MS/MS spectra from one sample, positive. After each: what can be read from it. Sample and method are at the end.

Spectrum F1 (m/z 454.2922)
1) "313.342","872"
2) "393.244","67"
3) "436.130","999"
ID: Best ion formula, uncertain: C21H45NO7P+. This scan alone may not settle the call. Much of the strong signal is not assigned to this ion. It comes off at 41.3 min. Energy setting: 35.

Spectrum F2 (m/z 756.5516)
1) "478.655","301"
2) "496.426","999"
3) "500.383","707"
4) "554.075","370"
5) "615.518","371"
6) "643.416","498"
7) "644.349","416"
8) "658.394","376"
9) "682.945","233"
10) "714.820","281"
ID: Tentatively the lipid PE 35:0 (C40H80NO8P, [M+Na]+). Much of the strong signal is not assigned to this ion. It comes off at 46.8 min. Energy setting: 35.

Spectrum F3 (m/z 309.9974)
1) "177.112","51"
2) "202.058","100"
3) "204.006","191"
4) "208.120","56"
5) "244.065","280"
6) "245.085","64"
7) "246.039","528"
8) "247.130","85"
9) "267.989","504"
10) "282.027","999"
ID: Reads as inorganic or metal-containing ion. This scan alone may not settle the call. Confidence 0.78. It comes off at 56.5 min. Energy setting: 35.

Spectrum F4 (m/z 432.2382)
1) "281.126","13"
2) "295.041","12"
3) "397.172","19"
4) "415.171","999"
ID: Best ion formula, uncertain: C24H34NO6+. This scan alone may not settle the call. Much of the strong signal is not assigned to this ion. It comes off at 40.5 min. Energy setting: 35.

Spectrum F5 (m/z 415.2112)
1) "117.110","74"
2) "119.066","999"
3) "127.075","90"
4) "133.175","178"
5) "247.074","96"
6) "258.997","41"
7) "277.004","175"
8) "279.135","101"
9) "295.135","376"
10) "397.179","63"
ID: Best ion formula, uncertain: C24H31O6+. This ion alone may not settle the call. Much of the strong signal is not assigned to this ion. It comes off at 40.5 min. Energy setting: 35.

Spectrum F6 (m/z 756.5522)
1) "290.263","154"
2) "420.455","131" "C29H58N+"
3) "496.330","699"
4) "500.450","999"
5) "614.392","523"
6) "643.299","113"
7) "644.165","244"
8) "658.711","327"
9) "670.932","150"
10) "724.960","111"
ID: Best ion formula, uncertain: C42H79NO8P+. It comes off at 45.6 min. Energy setting: 35.

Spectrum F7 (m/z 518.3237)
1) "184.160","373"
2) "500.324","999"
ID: Best ion formula, uncertain: C26H49NO7P+. This scan alone may not settle the call. Much of the strong signal is not assigned to this ion. It comes off at 37.5 min. Energy setting: 35.

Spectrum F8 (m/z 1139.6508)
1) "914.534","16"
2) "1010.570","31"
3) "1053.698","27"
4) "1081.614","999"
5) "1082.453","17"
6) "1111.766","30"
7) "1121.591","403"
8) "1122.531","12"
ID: Tentatively Aureobasidin A, CCC(C)C1NC(=O)C2CCCN2C(=O)C(Cc2ccccc2)N(C)C(=O)C(Cc2ccccc2)NC(=O)C(C(C)C)N(C)C(=O)C(C(C)CC)OC(=O)C(C(C)(C)O)N(C)C(=O)C(CC(C)C)NC(=O)C(C(C)C)N(C)C1=O or a related isomer (C60H92N8O11, [M+K]+). This ion alone may not settle the call. Confidence 0.52. It comes off at 46.1 min. Energy setting: 35.

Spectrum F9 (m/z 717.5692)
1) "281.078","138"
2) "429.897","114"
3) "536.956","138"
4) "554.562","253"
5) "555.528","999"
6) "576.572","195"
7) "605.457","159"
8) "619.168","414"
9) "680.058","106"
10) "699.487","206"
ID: Best ion formula, uncertain: C40H78NO9+. What was isolated is the M+1 isotope of that ion. It comes off at 48.4 min. Energy setting: 35.

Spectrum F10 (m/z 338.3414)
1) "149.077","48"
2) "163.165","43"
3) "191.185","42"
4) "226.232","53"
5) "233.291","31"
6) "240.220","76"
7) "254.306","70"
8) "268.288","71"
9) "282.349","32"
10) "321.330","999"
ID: Best ion formula, uncertain: C22H44NO+. This scan alone may not settle the call. Much of the strong signal is not assigned to this ion. It comes off at 41.7 min. Energy setting: 35.

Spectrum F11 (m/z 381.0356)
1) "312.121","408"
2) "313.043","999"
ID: Reads as inorganic or metal-containing ion. This scan alone may not settle the call. Confidence 0.78. It comes off at 24.8 min. Energy setting: 35.

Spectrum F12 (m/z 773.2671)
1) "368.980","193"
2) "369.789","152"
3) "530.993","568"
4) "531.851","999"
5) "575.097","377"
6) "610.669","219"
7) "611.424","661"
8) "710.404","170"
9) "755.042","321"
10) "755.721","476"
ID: Best ion formula, uncertain: C34H46NO19+. What was isolated is the M+1 isotope of that ion. It comes off at 23.2 min. Energy setting: 35.

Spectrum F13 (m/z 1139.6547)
1) "914.543","19"
2) "1010.513","37"
3) "1053.641","35"
4) "1081.590","999" "C58H86KN6O11+ (C2H6N2 lost)"
5) "1082.572","17"
6) "1111.530","23"
7) "1121.642","384" "C60H90KN8O10+ (H2O lost)"
8) "1122.696","16"
ID: Likely Aureobasidin A, CCC(C)C1NC(=O)C2CCCN2C(=O)C(Cc2ccccc2)N(C)C(=O)C(Cc2ccccc2)NC(=O)C(C(C)C)N(C)C(=O)C(C(C)CC)OC(=O)C(C(C)(C)O)N(C)C(=O)C(CC(C)C)NC(=O)C(C(C)C)N(C)C1=O or a close isomer (C60H92N8O11, [M+K]+). This ion alone may not settle the call. Confidence 0.73. It comes off at 48.0 min. Energy setting: 35.

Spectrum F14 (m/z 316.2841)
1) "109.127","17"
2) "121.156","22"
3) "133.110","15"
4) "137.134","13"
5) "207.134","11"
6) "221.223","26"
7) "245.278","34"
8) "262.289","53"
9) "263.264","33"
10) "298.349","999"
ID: Best ion formula, uncertain: C18H38NO3+. This scan alone may not settle the call. Much of the strong signal is not assigned to this ion. It comes off at 33.7 min. Energy setting: 35.

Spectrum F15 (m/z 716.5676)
1) "408.830","289"
2) "415.259","232"
3) "437.328","625"
4) "438.371","797"
5) "503.248","247"
6) "520.275","999"
7) "554.564","971"
8) "575.528","946" "C34H71O6+"
9) "604.553","414" "C35H74NO6+"
10) "698.618","416"
ID: Best ion formula, uncertain: C40H78NO9+. This scan alone may not settle the call. Confidence 0.71. It comes off at 48.9 min. Energy setting: 35.

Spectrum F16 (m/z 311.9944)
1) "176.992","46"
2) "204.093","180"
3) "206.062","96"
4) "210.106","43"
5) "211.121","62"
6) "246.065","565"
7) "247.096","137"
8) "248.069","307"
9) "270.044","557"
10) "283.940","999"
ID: Reads as metal adduct ion. This scan alone may not settle the call. Confidence 0.69. It comes off at 55.2 min. Energy setting: 35.

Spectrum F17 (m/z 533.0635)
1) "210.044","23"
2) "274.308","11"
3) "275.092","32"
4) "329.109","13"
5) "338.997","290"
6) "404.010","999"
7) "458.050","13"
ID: Reads as inorganic or metal-containing ion. This scan alone may not settle the call. Confidence 0.78. It comes off at 26.0 min. Energy setting: 35.

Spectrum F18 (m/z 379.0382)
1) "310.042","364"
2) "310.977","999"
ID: Reads as inorganic or metal-containing ion. This scan alone may not settle the call. Confidence 0.78. It comes off at 21.1 min. Energy setting: 35.

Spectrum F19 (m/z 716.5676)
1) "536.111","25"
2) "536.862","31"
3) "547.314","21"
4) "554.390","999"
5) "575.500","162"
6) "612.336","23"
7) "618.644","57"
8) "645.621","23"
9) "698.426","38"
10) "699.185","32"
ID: Best ion formula, uncertain: C40H78NO9+. This scan alone may not settle the call. Much of the strong signal is not assigned to this ion. It comes off at 48.4 min. Energy setting: 35.

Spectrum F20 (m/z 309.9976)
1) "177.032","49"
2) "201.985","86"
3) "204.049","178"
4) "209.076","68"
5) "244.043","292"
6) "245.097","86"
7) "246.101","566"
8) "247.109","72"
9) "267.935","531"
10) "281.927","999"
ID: Reads as inorganic or metal-containing ion. This scan alone may not settle the call. Confidence 0.78. It comes off at 55.4 min. Energy setting: 35.

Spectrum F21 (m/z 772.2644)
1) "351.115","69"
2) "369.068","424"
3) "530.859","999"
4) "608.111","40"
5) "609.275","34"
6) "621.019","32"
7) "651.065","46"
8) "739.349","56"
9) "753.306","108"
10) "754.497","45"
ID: Best ion formula, uncertain: C34H46NO19+. This scan alone may not settle the call. Much of the strong signal is not assigned to this ion. It comes off at 23.3 min. Energy setting: 35.

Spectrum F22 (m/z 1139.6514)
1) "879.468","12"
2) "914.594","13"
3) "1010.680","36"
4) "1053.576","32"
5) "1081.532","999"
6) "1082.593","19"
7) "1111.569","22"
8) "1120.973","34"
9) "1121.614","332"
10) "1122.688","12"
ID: Best ion formula, uncertain: C60H92KN8O11+. This ion alone may not settle the call. Much of the strong signal is not assigned to this ion. It comes off at 55.0 min. Energy setting: 35.

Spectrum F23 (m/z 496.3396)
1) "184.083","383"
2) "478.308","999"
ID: Best ion formula, uncertain: C24H51NO7P+. This scan alone may not settle the call. Confidence 0.70. It comes off at 41.8 min. Energy setting: 35.

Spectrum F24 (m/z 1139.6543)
1) "914.586","16"
2) "1010.626","48"
3) "1053.517","24"
4) "1081.567","999" "C56H82KN8O11+ (C4H10 lost)"
5) "1082.525","20"
6) "1111.765","23"
7) "1121.560","387"
ID: Tentatively Aureobasidin A, CCC(C)C1NC(=O)C2CCCN2C(=O)C(Cc2ccccc2)N(C)C(=O)C(Cc2ccccc2)NC(=O)C(C(C)C)N(C)C(=O)C(C(C)CC)OC(=O)C(C(C)(C)O)N(C)C(=O)C(CC(C)C)NC(=O)C(C(C)C)N(C)C1=O or a related isomer (C60H92N8O11, [M+K]+). This ion alone may not settle the call. Confidence 0.54. It comes off at 49.0 min. Energy setting: 35.

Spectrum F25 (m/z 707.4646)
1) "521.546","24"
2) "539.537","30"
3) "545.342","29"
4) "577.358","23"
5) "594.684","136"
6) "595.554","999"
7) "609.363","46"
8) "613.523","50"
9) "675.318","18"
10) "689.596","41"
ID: Best ion formula, uncertain: C38H69NaO8P+. This ion alone may not settle the call. Much of the strong signal is not assigned to this ion. It comes off at 42.7 min. Energy setting: 35.

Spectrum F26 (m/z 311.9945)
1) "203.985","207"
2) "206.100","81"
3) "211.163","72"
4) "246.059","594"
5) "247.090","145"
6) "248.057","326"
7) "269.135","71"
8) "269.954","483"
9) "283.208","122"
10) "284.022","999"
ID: Reads as inorganic or metal-containing ion. This scan alone may not settle the call. Confidence 0.78. It comes off at 56.7 min. Energy setting: 35.

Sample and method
Organism listed for the study: Brassica oleracea var. capitata
Acquired on: LTQ-FT (Thermo Fisher Scientific)
This injection: cultivar: Kanroku; tissue: leaf; organism: Brassica oleracea var. capitata
Title: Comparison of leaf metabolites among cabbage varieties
